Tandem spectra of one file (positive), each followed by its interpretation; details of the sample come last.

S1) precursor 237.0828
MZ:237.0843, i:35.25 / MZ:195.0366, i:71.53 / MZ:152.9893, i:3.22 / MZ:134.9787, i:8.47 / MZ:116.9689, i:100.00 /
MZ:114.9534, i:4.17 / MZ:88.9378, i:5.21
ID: Probably not a sample metabolite as such: calcium adduct ion, CaC8H21O3S+. Observed at 11.3 min.

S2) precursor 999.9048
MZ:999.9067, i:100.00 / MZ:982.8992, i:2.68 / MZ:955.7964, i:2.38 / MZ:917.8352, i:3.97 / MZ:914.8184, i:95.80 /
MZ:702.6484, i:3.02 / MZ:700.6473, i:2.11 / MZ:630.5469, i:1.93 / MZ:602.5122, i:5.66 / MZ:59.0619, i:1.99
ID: Ion formula probably C63H119N2O6+. This ion alone may not settle the call. Observed at 11.2 min.
Assigned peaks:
999.9067 C63H119N2O6+ (precursor)
914.8184 C58H108NO6+
602.5122 C38H68NO4+

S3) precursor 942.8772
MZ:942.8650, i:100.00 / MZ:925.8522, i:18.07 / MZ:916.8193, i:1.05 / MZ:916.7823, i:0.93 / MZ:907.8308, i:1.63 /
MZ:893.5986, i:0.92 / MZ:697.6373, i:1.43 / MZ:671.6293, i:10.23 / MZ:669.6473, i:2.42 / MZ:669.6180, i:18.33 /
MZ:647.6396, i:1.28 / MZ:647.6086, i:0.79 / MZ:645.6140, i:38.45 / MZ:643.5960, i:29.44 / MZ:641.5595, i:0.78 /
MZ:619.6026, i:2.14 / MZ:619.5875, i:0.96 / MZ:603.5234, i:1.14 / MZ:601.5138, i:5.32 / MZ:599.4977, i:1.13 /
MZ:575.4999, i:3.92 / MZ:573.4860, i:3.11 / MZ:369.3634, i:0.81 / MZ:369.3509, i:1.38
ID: Ion formula probably C61H116NO5+. Observed at 11.3 min.

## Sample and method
Sample origin: Homo sapiens
Clinical group: healthy control
Material: fasted plasma
Method: positive mode QTOF
Data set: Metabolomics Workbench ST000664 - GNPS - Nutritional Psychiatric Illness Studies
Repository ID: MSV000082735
